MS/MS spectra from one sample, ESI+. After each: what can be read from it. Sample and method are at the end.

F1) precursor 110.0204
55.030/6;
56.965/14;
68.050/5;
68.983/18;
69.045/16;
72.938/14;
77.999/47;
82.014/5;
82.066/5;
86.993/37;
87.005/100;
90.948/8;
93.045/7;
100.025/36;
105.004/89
Probably not a sample metabolite as such: magnesium adduct ion, MgC2H4N3O+. (p = 0.65). RT = 1 s

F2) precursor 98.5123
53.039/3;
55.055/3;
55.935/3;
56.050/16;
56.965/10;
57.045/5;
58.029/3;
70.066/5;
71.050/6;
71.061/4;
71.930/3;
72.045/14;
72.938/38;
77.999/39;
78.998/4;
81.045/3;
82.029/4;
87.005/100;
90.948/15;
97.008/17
No confident match or formula. RT = 4 s

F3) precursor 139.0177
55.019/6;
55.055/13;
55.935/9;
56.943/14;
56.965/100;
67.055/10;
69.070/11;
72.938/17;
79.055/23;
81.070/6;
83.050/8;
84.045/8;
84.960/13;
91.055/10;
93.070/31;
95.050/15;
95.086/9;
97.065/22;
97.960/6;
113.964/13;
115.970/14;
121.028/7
Small ions: 55.055 C4H7+. RT = 22 s

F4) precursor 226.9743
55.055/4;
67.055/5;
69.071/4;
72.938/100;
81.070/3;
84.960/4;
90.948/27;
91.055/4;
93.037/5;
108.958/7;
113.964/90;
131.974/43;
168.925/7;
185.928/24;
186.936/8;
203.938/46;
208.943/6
Likely inorganic or metal-containing ion. (p = 0.80). RT = 36 s

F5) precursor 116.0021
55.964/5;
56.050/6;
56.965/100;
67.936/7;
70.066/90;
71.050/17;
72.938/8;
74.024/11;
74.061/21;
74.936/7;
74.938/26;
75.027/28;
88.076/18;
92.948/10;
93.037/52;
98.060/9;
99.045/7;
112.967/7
No confident match or formula. RT = 70 s

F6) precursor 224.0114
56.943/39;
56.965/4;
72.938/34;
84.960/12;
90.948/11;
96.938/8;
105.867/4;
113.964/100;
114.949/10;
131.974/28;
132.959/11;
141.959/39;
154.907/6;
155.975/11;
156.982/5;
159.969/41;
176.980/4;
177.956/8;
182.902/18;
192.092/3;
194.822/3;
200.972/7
Likely inorganic or metal-containing ion. (p = 0.80). RT = 73 s

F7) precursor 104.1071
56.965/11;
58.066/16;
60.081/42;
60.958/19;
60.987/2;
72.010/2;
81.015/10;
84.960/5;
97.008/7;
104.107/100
Ion formula probably C5H14NO+. Class: Organonitrogen compounds. (p = 0.67). RT = 89 s.
Assigned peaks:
  58.066 C3H8N+
  60.081 C3H10N+
  104.107 C5H14NO+ precursor

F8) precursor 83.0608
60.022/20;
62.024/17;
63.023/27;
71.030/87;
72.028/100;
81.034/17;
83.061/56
Not annotated. RT = 99 s

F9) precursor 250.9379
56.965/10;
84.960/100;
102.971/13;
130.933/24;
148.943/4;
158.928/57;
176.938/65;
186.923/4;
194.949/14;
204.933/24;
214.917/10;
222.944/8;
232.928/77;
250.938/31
Likely inorganic or metal-containing ion. (p = 0.80). RT = 102 s

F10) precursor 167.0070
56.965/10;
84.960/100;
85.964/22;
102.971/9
Likely inorganic or metal-containing ion. (p = 0.80). RT = 104 s

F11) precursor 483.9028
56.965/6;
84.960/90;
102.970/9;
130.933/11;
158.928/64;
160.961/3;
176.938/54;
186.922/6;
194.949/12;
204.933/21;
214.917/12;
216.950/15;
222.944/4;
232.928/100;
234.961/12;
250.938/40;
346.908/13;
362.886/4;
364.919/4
Likely inorganic or metal-containing ion. (p = 0.80). RT = 113 s

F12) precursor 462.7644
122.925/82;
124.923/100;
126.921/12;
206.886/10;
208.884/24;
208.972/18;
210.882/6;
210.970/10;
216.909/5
Likely inorganic or metal-containing ion. (p = 0.80). RT = 126 s

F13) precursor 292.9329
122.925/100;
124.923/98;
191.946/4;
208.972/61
Likely inorganic or metal-containing ion. (p = 0.80). RT = 129 s

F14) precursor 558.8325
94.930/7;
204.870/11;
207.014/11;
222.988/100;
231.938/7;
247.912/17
Likely inorganic or metal-containing ion. (p = 0.80). RT = 130 s

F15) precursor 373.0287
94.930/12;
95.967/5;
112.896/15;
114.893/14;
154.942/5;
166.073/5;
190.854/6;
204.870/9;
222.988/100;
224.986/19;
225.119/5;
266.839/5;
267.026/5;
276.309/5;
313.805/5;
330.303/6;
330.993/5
Likely inorganic or metal-containing ion. (p = 0.80). RT = 133 s

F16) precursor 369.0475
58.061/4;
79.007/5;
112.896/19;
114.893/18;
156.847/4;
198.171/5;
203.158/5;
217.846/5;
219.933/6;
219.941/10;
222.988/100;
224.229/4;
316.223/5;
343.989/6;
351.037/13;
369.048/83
Likely inorganic or metal-containing ion. (p = 0.80). RT = 134 s

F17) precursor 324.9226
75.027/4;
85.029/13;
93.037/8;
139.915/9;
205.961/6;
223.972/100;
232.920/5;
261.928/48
Likely inorganic or metal-containing ion. (p = 0.80). RT = 137 s

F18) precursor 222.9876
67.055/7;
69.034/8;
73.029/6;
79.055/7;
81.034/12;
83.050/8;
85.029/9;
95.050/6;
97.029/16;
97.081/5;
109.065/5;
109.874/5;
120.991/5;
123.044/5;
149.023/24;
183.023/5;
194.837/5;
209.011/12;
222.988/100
No confident match or formula. RT = 138 s

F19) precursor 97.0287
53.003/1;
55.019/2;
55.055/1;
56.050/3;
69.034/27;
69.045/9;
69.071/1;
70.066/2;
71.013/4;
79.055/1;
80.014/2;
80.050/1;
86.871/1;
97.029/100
Likely formula C5H4O2 ([M+H]+, ion C5H5O2+). (p = 0.83). RT = 141 s.
Assigned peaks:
  55.019 C3H3O+
  69.034 C4H5O+
  71.013 C3H3O2+
  97.029 C5H5O2+ precursor
Possible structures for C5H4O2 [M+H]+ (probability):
  4-Pyrone, O=c1ccocc1 (0.10)
  4-Cyclopentene-1,3-dione, O=C1C=CC(=O)C1 (0.04)
  2-Pyrone, O=c1cccco1 (0.04)
  C#CC(=O)C=CO (in silico) (0.03)
  not listed (0.79)

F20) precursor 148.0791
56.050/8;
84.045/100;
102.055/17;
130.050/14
Small ions: 56.050 C3H6N+. Ranked ion formulas (unconfirmed): C6H14NOS+, score 0.37. RT = 142 s

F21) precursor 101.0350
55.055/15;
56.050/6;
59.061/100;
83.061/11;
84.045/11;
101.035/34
No annotation. RT = 142 s

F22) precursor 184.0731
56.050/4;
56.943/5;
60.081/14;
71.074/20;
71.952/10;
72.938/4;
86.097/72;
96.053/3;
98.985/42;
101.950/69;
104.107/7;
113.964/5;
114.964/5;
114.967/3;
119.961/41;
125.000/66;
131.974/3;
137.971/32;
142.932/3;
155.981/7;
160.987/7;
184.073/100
Likely Phosphocholine, C[N+](C)(C)CCOP(=O)([O-])O (C5H15NO4P, [M]+). (p = 0.83). RT = 145 s.
Assigned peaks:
  56.050 C3H6N+
  60.081 C3H10N+ protonated trimethylamine
  86.097 C5H12N+
  98.985 H4O4P+
  104.107 C5H14NO+ choline
  125.000 C2H6O4P+
  184.073 C5H15NO4P+ precursor
Possible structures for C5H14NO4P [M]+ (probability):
  Phosphocholine, C[N+](C)(C)CCOP(=O)([O-])O (0.83)
  not listed (0.17)

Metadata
Organism or sample type: Arabidopsis thaliana
Mass spectrometer: Q Exactive
Material: leaves
Genotype: sulfotransferase 2a mutant
Method: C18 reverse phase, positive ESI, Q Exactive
Extract: methanol-water (1:1)
Setting: far-red enriched light
Treatment: wounding
Time: 6 h after wounding
Project: Athaliana WT mutant 0-6h positive mode
MassIVE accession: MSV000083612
